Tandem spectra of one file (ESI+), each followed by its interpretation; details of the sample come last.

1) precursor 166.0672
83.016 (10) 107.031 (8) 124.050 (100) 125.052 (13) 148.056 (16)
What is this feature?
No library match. Formula: undetermined. Precursor loses H2O to 148.056. Eluted at 8.5 min.

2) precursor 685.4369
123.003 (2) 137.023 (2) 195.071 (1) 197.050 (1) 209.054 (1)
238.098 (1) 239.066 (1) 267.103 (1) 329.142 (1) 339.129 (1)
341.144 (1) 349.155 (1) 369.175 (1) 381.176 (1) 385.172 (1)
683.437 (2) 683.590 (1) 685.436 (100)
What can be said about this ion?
Ion formula C42H63NaO4P+; adduct and structure open. This ion alone may not settle the call. Eluted at 7.9 min.

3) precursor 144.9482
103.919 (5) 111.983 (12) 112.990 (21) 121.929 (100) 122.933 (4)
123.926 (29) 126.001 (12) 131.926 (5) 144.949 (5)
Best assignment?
Reads as inorganic or metal-containing ion. Eluted at 8.4 min.

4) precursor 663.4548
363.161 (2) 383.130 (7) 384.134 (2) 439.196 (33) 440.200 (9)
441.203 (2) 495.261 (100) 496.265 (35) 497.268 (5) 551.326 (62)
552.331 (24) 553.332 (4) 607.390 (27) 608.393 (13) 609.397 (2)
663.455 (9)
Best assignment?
Ion formula C42H64O4P+; adduct and structure open. A better scan would help confirm this. Eluted at 6.7 min.

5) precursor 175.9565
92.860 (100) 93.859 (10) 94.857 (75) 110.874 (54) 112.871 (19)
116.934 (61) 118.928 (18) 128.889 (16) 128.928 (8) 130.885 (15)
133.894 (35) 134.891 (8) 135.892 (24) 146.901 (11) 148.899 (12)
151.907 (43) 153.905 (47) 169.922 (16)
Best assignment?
Reads as inorganic or metal-containing ion. Eluted at 9.0 min.

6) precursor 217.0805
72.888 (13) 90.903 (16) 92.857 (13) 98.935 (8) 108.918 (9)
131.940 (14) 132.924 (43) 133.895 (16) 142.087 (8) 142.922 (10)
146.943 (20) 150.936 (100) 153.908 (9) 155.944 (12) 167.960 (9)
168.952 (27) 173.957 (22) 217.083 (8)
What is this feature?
Reads as inorganic or metal-containing ion. Eluted at 9.2 min.

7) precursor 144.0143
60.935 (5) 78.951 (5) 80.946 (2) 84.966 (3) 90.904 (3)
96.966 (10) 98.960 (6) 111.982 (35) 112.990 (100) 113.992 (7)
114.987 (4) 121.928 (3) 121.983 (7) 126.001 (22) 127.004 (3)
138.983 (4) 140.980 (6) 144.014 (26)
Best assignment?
Reads as inorganic or metal-containing ion. Eluted at 9.5 min.

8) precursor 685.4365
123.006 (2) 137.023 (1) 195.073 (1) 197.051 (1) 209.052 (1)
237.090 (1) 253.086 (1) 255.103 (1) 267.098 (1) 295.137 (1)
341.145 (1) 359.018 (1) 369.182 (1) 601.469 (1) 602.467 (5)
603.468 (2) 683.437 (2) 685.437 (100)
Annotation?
Ion formula C42H63NaO4P+; adduct and structure open. This ion alone may not settle the call. Eluted at 7.3 min.

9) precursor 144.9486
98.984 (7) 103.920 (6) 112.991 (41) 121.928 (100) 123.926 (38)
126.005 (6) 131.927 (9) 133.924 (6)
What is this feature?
Reads as inorganic or metal-containing ion. Eluted at 7.4 min.

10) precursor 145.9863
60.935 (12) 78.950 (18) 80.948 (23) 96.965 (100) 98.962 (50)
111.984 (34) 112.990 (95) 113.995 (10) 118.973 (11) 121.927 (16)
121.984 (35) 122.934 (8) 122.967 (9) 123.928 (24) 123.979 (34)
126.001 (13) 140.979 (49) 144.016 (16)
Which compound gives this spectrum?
Reads as inorganic or metal-containing ion. Eluted at 9.2 min.

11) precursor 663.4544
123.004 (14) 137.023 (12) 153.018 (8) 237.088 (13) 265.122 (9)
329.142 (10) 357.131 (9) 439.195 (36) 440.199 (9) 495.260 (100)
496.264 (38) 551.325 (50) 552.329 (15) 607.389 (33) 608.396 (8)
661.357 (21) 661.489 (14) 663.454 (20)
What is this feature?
Ion formula C42H64O4P+; adduct and structure open. A better scan would help confirm this. Much of the strong signal is not assigned to this ion. Eluted at 8.5 min.

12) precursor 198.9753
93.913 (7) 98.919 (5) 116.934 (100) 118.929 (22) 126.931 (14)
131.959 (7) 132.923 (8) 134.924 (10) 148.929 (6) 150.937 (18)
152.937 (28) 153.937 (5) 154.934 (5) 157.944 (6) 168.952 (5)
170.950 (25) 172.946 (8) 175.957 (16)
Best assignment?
Reads as inorganic or metal-containing ion. Eluted at 9.0 min.

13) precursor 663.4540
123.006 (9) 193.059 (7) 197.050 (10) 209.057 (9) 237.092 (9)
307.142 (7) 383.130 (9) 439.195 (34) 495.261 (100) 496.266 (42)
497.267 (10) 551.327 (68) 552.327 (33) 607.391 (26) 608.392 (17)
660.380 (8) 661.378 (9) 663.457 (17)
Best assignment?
Ion formula C42H64O4P+; adduct and structure open. A better scan would help confirm this. Eluted at 7.3 min.

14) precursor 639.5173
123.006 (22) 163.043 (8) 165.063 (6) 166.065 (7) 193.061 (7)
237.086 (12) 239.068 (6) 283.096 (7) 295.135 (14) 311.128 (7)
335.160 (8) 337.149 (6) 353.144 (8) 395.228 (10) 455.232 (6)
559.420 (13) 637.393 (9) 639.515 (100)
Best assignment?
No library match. Formula: undetermined. Low-mass fragments fit 166.065 C12H8N+. Eluted at 6.3 min.

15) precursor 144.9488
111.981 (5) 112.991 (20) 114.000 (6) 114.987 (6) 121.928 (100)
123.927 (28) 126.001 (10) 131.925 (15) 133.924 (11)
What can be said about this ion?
Reads as inorganic or metal-containing ion. Eluted at 6.3 min.

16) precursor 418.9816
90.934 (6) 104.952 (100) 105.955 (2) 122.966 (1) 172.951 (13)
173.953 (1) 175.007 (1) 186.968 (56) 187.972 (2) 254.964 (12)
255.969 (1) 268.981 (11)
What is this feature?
Reads as inorganic or metal-containing ion. Eluted at 8.8 min.

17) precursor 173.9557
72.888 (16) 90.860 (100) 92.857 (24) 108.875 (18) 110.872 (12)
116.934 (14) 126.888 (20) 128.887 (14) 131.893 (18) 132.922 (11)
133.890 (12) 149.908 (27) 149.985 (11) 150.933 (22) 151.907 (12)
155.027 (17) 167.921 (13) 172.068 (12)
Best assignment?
Reads as inorganic or metal-containing ion. Eluted at 9.2 min.

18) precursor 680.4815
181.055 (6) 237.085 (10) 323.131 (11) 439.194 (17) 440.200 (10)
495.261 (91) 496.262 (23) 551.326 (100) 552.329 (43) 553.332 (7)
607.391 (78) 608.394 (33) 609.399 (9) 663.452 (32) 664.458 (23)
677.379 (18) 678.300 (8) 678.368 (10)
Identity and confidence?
Best ion formula, uncertain: C42H67NO4P+. Eluted at 6.7 min.

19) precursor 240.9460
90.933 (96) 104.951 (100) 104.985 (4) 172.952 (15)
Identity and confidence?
Reads as inorganic or metal-containing ion. Eluted at 8.8 min.

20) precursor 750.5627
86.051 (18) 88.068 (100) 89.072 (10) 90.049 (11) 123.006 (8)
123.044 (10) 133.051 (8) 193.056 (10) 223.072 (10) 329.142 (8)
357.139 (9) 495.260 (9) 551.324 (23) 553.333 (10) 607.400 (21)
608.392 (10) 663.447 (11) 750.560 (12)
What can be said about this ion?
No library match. Formula: undetermined. Low-mass fragments fit 133.051 C6H5N4+. Eluted at 6.7 min.

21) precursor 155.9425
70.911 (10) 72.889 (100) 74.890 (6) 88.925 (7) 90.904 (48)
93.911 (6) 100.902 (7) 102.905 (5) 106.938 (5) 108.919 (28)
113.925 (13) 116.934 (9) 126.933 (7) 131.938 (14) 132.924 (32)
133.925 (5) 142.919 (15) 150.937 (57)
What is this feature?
Reads as inorganic or metal-containing ion. Eluted at 9.2 min.

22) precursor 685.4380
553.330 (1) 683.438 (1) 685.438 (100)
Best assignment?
Best ion formula, uncertain: C42H63NaO4P+. This ion alone may not settle the call. Eluted at 6.7 min.

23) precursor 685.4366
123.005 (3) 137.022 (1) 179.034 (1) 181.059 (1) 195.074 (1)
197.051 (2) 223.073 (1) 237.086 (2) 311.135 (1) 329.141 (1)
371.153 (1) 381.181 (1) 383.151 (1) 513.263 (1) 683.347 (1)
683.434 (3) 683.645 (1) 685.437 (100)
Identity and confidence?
Ion formula C42H63NaO4P+; adduct and structure open. This ion alone may not settle the call. Eluted at 8.5 min.

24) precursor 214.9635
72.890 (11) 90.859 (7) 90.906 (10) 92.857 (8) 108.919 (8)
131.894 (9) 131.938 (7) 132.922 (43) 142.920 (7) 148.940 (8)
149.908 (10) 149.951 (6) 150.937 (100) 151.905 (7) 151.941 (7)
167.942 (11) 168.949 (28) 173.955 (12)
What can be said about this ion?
Reads as inorganic or metal-containing ion. Eluted at 9.4 min.

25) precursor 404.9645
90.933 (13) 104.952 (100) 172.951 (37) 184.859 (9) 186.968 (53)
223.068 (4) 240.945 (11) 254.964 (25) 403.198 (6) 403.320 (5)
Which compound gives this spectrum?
Reads as inorganic or metal-containing ion. Eluted at 8.9 min.

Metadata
Source: Pseudo-nitzschia multistriata
MS platform: impact HD
Study design: and exo-metabolomes of different Pseudo-nitzschia multistriata diatom strains were profiled by LC-MS/MS. Cell pellets (endometabolome) and culture medium extracts (exometabolome) from many strains were analysed, together with medium blanks and QC runs.
Preparation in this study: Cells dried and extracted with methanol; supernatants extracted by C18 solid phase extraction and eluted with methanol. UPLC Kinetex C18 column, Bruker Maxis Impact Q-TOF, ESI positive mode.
Material: culture supernatant (exometabolome)
Extract: methanol; C18 solid phase extraction
Dataset: Pseudo-nitzschia multistriata
Accession: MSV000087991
